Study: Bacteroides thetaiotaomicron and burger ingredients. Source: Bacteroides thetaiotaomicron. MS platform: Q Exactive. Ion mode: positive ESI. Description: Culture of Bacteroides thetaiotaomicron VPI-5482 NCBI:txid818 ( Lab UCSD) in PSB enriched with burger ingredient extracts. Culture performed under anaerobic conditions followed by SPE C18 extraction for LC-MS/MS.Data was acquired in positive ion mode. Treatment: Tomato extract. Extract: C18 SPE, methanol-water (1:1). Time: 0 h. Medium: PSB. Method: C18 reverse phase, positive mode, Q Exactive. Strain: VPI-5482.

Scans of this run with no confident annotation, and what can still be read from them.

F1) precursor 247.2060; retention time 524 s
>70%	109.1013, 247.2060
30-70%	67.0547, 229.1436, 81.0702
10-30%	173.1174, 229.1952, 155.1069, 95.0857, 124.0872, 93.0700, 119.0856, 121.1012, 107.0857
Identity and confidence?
Composition C17H27O+; not identified further.
Assigned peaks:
247.2060 = precursor
229.1952 = C17H25+ (H2O lost)
121.1012 = C9H13+
119.0856 = C9H11+
109.1013 = C8H13+
107.0857 = C8H11+
95.0857 = C7H11+
93.0700 = C7H9+
81.0702 = C6H9+
67.0547 = C5H7+

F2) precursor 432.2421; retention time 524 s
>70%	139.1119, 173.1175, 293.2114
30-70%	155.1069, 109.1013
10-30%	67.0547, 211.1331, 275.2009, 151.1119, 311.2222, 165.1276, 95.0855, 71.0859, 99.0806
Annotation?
Ion formula probably C21H38NO6S+. This ion alone may not settle the call.
Assigned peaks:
311.2222 = C18H31O4+
293.2114 = C18H29O3+
275.2009 = C18H27O2+
211.1331 = C12H19O3+
173.1175 = C9H17O3+
165.1276 = C11H17O+
155.1069 = C9H15O2+
151.1119 = C10H15O+
139.1119 = C9H15O+
109.1013 = C8H13+
99.0806 = C6H11O+
95.0855 = C7H11+
71.0859 = C5H11+
67.0547 = C5H7+

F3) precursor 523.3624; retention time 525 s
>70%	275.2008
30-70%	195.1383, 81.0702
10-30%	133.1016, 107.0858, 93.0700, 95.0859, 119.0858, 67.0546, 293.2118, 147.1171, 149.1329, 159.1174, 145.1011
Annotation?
Ion formula probably C30H51O7+.
Assigned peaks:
293.2118 = C18H29O3+
275.2008 = C18H27O2+
195.1383 = C12H19O2+
159.1174 = C12H15+
149.1329 = C11H17+
147.1171 = C11H15+
145.1011 = C11H13+
133.1016 = C10H13+
119.0858 = C9H11+
107.0858 = C8H11+
95.0859 = C7H11+
93.0700 = C7H9+
81.0702 = C6H9+
67.0546 = C5H7+

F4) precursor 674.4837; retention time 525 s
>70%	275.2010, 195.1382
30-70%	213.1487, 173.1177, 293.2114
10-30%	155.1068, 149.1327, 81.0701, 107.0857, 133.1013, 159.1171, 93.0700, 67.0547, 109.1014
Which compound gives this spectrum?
Likely formula C36H64O10 ([M+NH4]+, ion C36H68NO10+).
Assigned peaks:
293.2114 = C18H29O3+
275.2010 = C18H27O2+
213.1487 = C12H21O3+
195.1382 = C12H19O2+
173.1177 = C9H17O3+
159.1171 = C12H15+
155.1068 = C9H15O2+
149.1327 = C11H17+
133.1013 = C10H13+
109.1014 = C8H13+
107.0857 = C8H11+
93.0700 = C7H9+
81.0701 = C6H9+
67.0547 = C5H7+

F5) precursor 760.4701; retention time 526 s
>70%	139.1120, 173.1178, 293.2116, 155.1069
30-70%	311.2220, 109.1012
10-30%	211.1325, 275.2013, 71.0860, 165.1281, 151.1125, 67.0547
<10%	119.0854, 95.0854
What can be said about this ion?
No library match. No confident formula. By mass alone: 173.1178 C9H17O3+, 165.1281 C11H17O+, 155.1069 C9H15O2+, 151.1125 C10H15O+, 139.1120 C9H15O+, 119.0854 C9H11+, 109.1012 C8H13+, 95.0854 C7H11+, 71.0860 C5H11+, 67.0547 C5H7+.

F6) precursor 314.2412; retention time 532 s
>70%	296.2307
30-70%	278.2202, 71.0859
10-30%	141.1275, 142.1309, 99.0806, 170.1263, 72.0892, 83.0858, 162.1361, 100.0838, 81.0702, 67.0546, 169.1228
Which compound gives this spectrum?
Composition C18H33O4+; not identified further. What was isolated is the M+1 isotope of that ion.

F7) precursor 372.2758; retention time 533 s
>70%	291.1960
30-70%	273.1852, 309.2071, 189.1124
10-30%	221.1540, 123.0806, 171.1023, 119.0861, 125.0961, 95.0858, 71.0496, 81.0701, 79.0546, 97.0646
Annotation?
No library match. Formula candidates: C20H38NO5+, score 0.51. If C20H38NO5+: main product ions: 309.2071 C18H29O4+, 291.1960 C18H27O3+, 273.1852 C18H25O2+, 189.1124 C9H17O4+, 171.1023 C9H15O3+, 125.0961 C8H13O+, 123.0806 C8H11O+, 119.0861 C9H11+, 97.0646 C6H9O+, 95.0858 C7H11+, 81.0701 C6H9+, 79.0546 C6H7+, 71.0496 C4H7O+.

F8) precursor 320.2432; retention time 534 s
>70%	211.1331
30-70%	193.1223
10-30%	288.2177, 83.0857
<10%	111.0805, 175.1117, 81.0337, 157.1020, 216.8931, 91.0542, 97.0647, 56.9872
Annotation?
Composition C16H34NO5+; not identified further. This scan alone may not settle the call. Some main peaks are unassigned, so the spectrum may be mixed.
